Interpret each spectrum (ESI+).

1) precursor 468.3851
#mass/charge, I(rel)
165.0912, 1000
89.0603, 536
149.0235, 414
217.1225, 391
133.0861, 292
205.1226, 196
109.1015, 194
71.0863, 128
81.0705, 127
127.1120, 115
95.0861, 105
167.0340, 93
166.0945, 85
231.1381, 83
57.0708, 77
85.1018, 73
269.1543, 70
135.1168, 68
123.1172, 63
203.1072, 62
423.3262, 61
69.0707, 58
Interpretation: Fragments with one fitting formula: 135.1168 C10H15+, 133.0861 C6H13O3+, 127.1120 C8H15O+, 123.1172 C9H15+, 109.1015 C8H13+, 95.0861 C7H11+, 89.0603 C4H9O2+, 85.1018 C6H13+, 81.0705 C6H9+, 71.0863 C5H11+, 69.0707 C5H9+. Often a marker: 133.0861 (polyethylene glycol unit), 89.0603 (polyethylene glycol unit); isomers are possible. Elutes at 4.6 min.

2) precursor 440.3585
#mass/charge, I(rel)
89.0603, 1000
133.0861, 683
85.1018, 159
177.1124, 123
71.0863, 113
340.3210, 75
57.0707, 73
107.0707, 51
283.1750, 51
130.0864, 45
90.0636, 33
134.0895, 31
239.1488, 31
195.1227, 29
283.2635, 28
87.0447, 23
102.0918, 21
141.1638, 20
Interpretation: [M+NH4]+ of C22H46O7; a weak lead is CCCCCCCCCCOCCOCCOCCOCCOCCOCCO or something close to it. Likely class: Organooxygen compounds. (p = 0.62). Elutes at 4.6 min.
Possible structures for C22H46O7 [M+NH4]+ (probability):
- CCCCCCCCCCOCCOCCOCCOCCOCCOCCO: 0.62
- CC(C)CCCCCCCOCCOCCOCCOCCOCCOCCO: 0.06
- none of these: 0.32
Peak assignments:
- 340.3210 C21H42NO2+ (loss of CH8O5)
- 283.1750 C12H27O7+ (loss of C10H23N)
- 177.1124 C8H17O4+
- 133.0861 C6H13O3+
- 107.0707 C4H11O3+
- 89.0603 C4H9O2+
- 85.1018 C6H13+
- 71.0863 C5H11+
- 57.0707 C4H9+

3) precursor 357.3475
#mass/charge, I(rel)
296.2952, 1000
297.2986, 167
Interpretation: [M+H]+ of C21H44N2O2; a weak lead is 3-(hexadecanoylamino)-N,N-dimethylpropan-1-amine oxide, CCCCCCCCCCCCCCCC(=O)NCCC[N+](C)(C)[O-] or something close to it. Likely class: Fatty Acyls. (p = 0.63). Elutes at 4.6 min.
Possible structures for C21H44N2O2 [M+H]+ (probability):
- 3-(hexadecanoylamino)-N,N-dimethylpropan-1-amine oxide, CCCCCCCCCCCCCCCC(=O)NCCC[N+](C)(C)[O-]: 0.63
- none of these: 0.37
Peak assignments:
- 296.2952 C19H38NO+ (loss of C2H7NO)

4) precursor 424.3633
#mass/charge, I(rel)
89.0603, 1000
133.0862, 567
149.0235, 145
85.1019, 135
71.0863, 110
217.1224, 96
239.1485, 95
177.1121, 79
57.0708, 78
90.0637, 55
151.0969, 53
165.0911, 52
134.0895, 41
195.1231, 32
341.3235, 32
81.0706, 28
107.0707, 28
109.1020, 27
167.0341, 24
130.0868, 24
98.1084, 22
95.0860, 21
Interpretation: [M+NH4]+ of C22H46O6; probably Laureth-5, CCCCCCCCCCCCOCCOCCOCCOCCOCCO or a near isomer. Likely class: Organooxygen compounds. (p = 0.78). Elutes at 4.6 min.
Possible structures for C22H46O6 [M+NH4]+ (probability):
- Laureth-5, CCCCCCCCCCCCOCCOCCOCCOCCOCCO: 0.24
- CCCCCCCCCCC(C)OCCOCCOCCOCCOCCO: 0.16
- CCCCCCCCCC(CC)OCCOCCOCCOCCOCCO: 0.05
- CCCCCCCC(CCCC)OCCOCCOCCOCCOCCO: 0.04
- none of these: 0.51
Peak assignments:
- 165.0911 C10H13O2+
- 151.0969 C6H15O4+
- 85.1019 C6H13+
- 71.0863 C5H11+
- 57.0708 C4H9+

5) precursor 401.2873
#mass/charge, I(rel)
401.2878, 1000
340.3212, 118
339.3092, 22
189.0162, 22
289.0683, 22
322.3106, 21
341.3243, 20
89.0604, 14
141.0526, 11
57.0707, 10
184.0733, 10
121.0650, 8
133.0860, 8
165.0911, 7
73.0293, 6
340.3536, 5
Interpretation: Composition C20H42NaO6+; not identified further. Another ion of the same compound would help confirm this. Elutes at 4.6 min.

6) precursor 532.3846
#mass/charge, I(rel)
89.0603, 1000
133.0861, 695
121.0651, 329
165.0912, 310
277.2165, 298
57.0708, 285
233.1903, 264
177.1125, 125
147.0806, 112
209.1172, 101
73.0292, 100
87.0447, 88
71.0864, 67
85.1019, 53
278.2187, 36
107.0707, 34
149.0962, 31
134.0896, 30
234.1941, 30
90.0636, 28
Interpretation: [M+NH4]+ of C28H50O8, probably CC(C)(C)CC(C)(C)c1ccc(OCCOCCOCCOCCOCCOCCOCCO)cc1. Likely class: Benzene and substituted derivatives. (p = 0.78). Elutes at 4.6 min.
Possible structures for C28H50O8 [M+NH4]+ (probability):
- CC(C)(C)CC(C)(C)c1ccc(OCCOCCOCCOCCOCCOCCOCCO)cc1: 0.78
- none of these: 0.22
Peak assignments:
- 277.2165 C18H29O2+ from *CCOCCOc1ccc(C(C)(C)CC(C)(C)C)cc1
- 233.1903 C16H25O+ from *CCOc1ccc(C(C)(C)CC(C)(C)C)cc1
- 209.1172 C12H17O3+
- 165.0912 C10H13O2+
- 147.0806 C10H11O+
- 121.0651 C8H9O+
- 87.0447 C4H7O2+
- 85.1019 C6H13+
- 73.0292 C3H5O2+
- 71.0864 C5H11+ from *CC(C)(C)C
- 57.0708 C4H9+ from *C(C)(C)C

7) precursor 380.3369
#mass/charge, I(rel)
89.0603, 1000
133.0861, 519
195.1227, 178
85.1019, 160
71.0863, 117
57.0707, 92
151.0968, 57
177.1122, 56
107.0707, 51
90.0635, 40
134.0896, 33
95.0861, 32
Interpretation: [M+NH4]+ of C20H42O5; probably 3,6,9,12-Tetraoxatetracosan-1-ol, CCCCCCCCCCCCOCCOCCOCCOCCO or a near isomer. Likely class: Organooxygen compounds. (p = 0.80). Elutes at 4.6 min.
Possible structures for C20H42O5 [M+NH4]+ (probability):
- 3,6,9,12-Tetraoxatetracosan-1-ol, CCCCCCCCCCCCOCCOCCOCCOCCO: 0.80
- 2-[2-[2-[2-(5-methylundecoxy)ethoxy]ethoxy]ethoxy]ethanol, CCCCCCC(C)CCCCOCCOCCOCCOCCO: 0.05
- none of these: 0.15
Peak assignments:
- 195.1227 C8H19O5+ (loss of C12H27N)
- 151.0968 C6H15O4+
- 107.0707 C4H11O3+
- 85.1019 C6H13+
- 71.0863 C5H11+
- 57.0707 C4H9+

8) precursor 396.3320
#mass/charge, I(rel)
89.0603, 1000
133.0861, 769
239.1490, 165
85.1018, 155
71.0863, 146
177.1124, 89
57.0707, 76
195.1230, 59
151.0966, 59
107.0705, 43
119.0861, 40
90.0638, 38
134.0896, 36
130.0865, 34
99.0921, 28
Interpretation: [M+NH4]+ of C20H42O6; a weak lead is 2-[2-[2-[2-(2-decoxyethoxy)ethoxy]ethoxy]ethoxy]ethanol, CCCCCCCCCCOCCOCCOCCOCCOCCO or something close to it. Likely class: Organooxygen compounds. (p = 0.51). Elutes at 4.6 min.
Possible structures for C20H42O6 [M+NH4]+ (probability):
- 2-[2-[2-[2-(2-decoxyethoxy)ethoxy]ethoxy]ethoxy]ethanol, CCCCCCCCCCOCCOCCOCCOCCOCCO: 0.51
- CCCCC(C)CCCCOCCOCCOCCOCCOCCO: 0.06
- CCCCCCC(C)CCOCCOCCOCCOCCOCCO: 0.05
- CC(C)CCCCCCCOCCOCCOCCOCCOCCO: 0.04
- CCCCCC(C)CCCOCCOCCOCCOCCOCCO: 0.04
- none of these: 0.30
Peak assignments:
- 239.1490 C10H23O6+ (loss of C10H23N)
- 195.1230 C8H19O5+
- 177.1124 C8H17O4+
- 151.0966 C6H15O4+
- 133.0861 C6H13O3+
- 119.0861 C9H11+
- 107.0705 C4H11O3+
- 89.0603 C4H9O2+
- 85.1018 C6H13+
- 71.0863 C5H11+
- 57.0707 C4H9+

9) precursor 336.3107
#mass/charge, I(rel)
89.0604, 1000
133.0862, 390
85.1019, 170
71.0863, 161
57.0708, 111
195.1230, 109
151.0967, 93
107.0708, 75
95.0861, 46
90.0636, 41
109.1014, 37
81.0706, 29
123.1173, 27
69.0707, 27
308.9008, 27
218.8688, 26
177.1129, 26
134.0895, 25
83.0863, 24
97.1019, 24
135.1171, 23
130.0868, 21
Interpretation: [M+NH4]+ of C18H38O4; probably Triethylene Glycol Monododecyl Ether, CCCCCCCCCCCCOCCOCCOCCO or a near isomer. Likely class: Organooxygen compounds. (p = 0.76). Elutes at 4.6 min.
Possible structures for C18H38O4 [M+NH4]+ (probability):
- Triethylene Glycol Monododecyl Ether, CCCCCCCCCCCCOCCOCCOCCO: 0.76
- 2-[2-[2-(10-methylundecoxy)ethoxy]ethoxy]ethanol, CC(C)CCCCCCCCCOCCOCCOCCO: 0.03
- none of these: 0.21
Peak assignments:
- 151.0967 C6H15O4+ (loss of C12H27N)
- 107.0708 C4H11O3+
- 95.0861 C7H11+
- 85.1019 C6H13+
- 71.0863 C5H11+
- 57.0708 C4H9+

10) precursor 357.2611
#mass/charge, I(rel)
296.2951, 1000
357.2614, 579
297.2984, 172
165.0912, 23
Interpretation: Composition C18H38NaO5+; not identified further. Another ion of the same compound would help confirm this. Some main peaks are unassigned, so the spectrum may be mixed. Elutes at 4.6 min.

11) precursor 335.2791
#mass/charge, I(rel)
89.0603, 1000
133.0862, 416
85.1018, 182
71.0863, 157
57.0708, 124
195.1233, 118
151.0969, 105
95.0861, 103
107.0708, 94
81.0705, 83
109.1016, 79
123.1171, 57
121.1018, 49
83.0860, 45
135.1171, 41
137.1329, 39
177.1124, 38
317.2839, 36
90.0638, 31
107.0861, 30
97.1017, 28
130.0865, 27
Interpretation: [M+H]+ of C18H38O5; a weak lead is 2-[2-[2-(2-decoxyethoxy)ethoxy]ethoxy]ethanol, CCCCCCCCCCOCCOCCOCCOCCO or something close to it. Likely class: Organooxygen compounds. (p = 0.67). Elutes at 4.6 min.
Possible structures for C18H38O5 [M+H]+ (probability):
- 2-[2-[2-(2-decoxyethoxy)ethoxy]ethoxy]ethanol, CCCCCCCCCCOCCOCCOCCOCCO: 0.67
- none of these: 0.33
Peak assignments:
- 195.1233 C8H19O5+ (loss of C10H20)
- 151.0969 C6H15O4+ (loss of C12H24O)
- 135.1171 C10H15+
- 123.1171 C9H15+
- 121.1018 C9H13+
- 109.1016 C8H13+
- 107.0708 C4H11O3+
- 95.0861 C7H11+
- 85.1018 C6H13+
- 83.0860 C6H11+
- 81.0705 C6H9+
- 71.0863 C5H11+
- 57.0708 C4H9+

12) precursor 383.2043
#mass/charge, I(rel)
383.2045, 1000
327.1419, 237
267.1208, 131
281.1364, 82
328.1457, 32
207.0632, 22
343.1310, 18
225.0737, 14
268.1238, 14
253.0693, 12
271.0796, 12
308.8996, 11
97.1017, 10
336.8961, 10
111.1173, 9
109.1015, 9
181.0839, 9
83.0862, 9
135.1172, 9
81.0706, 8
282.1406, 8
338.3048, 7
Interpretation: [M+Na]+ of C18H32O7, probably Tributyl citrate, CCCCOC(=O)CC(O)(CC(=O)OCCCC)C(=O)OCCCC. Likely class: Carboxylic acids and derivatives. (p = 0.86). Elutes at 4.6 min.
Possible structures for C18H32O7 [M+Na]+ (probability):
- Tributyl citrate, CCCCOC(=O)CC(O)(CC(=O)OCCCC)C(=O)OCCCC: 0.86
- tris(2-methylpropyl) 2-hydroxypropane-1,2,3-tricarboxylate, CC(C)COC(=O)CC(O)(CC(=O)OCC(C)C)C(=O)OCC(C)C: 0.06
- none of these: 0.08
Peak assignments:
- 383.2045 C18H32NaO7+ (precursor)
- 327.1419 C14H24NaO7+ (loss of C4H8)
- 281.1364 C13H22NaO5+ (loss of C5H10O2)
- 271.0796 C10H16NaO7+ (loss of C8H16)
- 267.1208 C12H20NaO5+ (loss of C6H12O2)
- 253.0693 C10H14NaO6+ (loss of C8H18O)
- 225.0737 C9H14NaO5+ (loss of C9H18O2)
- 207.0632 C9H12NaO4+ (loss of C9H20O3)
- 97.1017 C7H13+

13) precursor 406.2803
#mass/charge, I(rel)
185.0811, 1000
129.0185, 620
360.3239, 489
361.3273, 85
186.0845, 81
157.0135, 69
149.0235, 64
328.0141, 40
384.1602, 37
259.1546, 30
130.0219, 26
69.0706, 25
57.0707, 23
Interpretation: [M+NH4]+ of C20H36O7; a weak lead is CCCCCCOC(=O)C(O)(CC(=O)OCCCC)CC(=O)OCCCC or something close to it. Likely class: Carboxylic acids and derivatives. (p = 0.52). Elutes at 4.7 min.
Possible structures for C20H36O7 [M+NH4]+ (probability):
- CCCCCCOC(=O)C(O)(CC(=O)OCCCC)CC(=O)OCCCC: 0.41
- CCCCCCOC(=O)CC(O)(CC(=O)OCCCC)C(=O)OCCCC (in silico): 0.07
- none of these: 0.52
Peak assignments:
- 185.0811 C9H13O4+
- 157.0135 C6H5O5+
- 149.0235 C8H5O3+
- 129.0185 C5H5O4+

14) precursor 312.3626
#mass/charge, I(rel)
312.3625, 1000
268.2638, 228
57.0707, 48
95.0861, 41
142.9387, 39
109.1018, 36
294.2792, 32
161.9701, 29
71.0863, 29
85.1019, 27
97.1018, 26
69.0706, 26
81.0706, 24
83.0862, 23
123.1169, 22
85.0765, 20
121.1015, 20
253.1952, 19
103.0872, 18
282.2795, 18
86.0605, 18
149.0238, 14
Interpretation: Composition C21H46N+; not identified further. This scan alone may not settle the call. Elutes at 4.7 min.

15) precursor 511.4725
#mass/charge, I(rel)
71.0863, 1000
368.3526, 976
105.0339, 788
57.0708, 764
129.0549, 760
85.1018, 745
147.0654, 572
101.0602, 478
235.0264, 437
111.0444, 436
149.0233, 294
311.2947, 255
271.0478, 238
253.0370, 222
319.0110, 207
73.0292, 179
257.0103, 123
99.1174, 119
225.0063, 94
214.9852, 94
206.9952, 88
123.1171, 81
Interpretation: Ion formula probably C32H63O4+. Likely class: Fatty Acyls. (p = 0.84). Elutes at 4.7 min.
Peak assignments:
- 311.2947 C20H39O2+
- 147.0654 C6H11O4+
- 129.0549 C6H9O3+
- 123.1171 C9H15+
- 111.0444 C6H7O2+
- 105.0339 C7H5O+
- 101.0602 C5H9O2+
- 99.1174 C7H15+
- 85.1018 C6H13+
- 73.0292 C3H5O2+
- 71.0863 C5H11+
- 57.0708 C4H9+

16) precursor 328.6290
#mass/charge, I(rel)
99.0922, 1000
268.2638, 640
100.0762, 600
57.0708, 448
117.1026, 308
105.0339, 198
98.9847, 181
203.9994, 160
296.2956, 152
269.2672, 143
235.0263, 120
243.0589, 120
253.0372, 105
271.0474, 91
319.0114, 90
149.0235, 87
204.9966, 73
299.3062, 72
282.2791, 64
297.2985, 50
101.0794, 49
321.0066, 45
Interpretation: Fragments with one fitting formula: 117.1026 C5H13N2O+, 100.0762 C5H10NO+, 99.0922 C5H11N2+. Elutes at 4.7 min.

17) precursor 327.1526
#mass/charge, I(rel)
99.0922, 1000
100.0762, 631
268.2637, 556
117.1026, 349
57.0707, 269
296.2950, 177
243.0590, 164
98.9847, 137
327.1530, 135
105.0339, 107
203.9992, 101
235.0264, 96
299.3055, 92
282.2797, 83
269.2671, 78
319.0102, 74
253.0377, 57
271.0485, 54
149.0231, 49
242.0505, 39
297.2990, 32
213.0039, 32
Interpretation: Fragments with one fitting formula: 117.1026 C5H13N2O+, 100.0762 C5H10NO+, 99.0922 C5H11N2+, 57.0707 C4H9+. Elutes at 4.7 min.

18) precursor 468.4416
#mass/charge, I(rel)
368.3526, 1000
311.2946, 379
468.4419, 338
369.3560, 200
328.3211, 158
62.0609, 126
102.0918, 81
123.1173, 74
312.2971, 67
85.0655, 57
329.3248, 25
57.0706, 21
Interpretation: [M+H]+ of C29H57NO3; probably CCCCCCCCCCCCCCCCCC(=O)OCCN1C(C)(C)CC(O)CC1(C)C or a near isomer. (p = 0.70). Elutes at 4.7 min.
Possible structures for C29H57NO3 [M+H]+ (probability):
- CCCCCCCCCCCCCCCCCC(=O)OCCN1C(C)(C)CC(O)CC1(C)C: 0.70
- none of these: 0.30
Peak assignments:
- 468.4419 C29H58NO3+ (precursor)
- 368.3526 C23H46NO2+ (loss of C6H12O)
- 328.3211 C20H42NO2+ (loss of C9H16O)
- 311.2946 C20H39O2+ (loss of C9H19NO)
- 123.1173 C9H15+
- 102.0918 C5H12NO+
- 85.0655 C5H9O+
- 62.0609 C2H8NO+

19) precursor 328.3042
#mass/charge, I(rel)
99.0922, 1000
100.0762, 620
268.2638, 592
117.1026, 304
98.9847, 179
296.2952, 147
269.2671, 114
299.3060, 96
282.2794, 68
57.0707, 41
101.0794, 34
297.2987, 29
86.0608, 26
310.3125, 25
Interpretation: Ion C19H39N2O2+, likely [M+H]+ of C19H38N2O2; structure open. The selected precursor is its M+1 isotope peak. (p = 0.81). Elutes at 4.7 min.

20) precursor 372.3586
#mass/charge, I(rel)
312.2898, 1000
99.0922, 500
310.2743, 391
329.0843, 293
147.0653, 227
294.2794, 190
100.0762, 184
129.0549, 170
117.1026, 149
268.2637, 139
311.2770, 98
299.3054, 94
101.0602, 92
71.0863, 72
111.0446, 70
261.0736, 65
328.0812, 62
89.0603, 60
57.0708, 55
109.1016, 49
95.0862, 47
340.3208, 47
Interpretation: Fragments with one fitting formula: 129.0549 C6H9O3+, 117.1026 C5H13N2O+, 111.0446 C6H7O2+, 101.0602 C5H9O2+, 100.0762 C5H10NO+, 99.0922 C5H11N2+, 89.0603 C4H9O2+, 71.0863 C5H11+. Elutes at 4.8 min.

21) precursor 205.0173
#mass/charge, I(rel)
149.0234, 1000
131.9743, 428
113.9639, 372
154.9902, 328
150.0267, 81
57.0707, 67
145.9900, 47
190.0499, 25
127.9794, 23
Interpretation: Reads as inorganic or metal-containing ion. This scan alone may not settle the call. (p = 0.78). Elutes at 4.8 min.

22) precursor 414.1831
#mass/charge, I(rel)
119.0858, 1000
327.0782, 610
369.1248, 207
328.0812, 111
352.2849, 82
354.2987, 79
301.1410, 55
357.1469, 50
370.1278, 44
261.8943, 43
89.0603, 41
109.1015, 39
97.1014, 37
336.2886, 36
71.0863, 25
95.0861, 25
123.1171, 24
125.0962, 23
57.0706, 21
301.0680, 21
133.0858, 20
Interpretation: Candidate ion formulas, none certain: C23H29NO4P+, score 0.22. Fragments with one fitting formula: 119.0858 C9H11+. Elutes at 4.8 min.

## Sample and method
Sample origin: Mus musculus
Instrument: Q Exactive Plus
Sample metadata: treatment: imidacloprid; strain: Neuro-2a; material: cells
Title: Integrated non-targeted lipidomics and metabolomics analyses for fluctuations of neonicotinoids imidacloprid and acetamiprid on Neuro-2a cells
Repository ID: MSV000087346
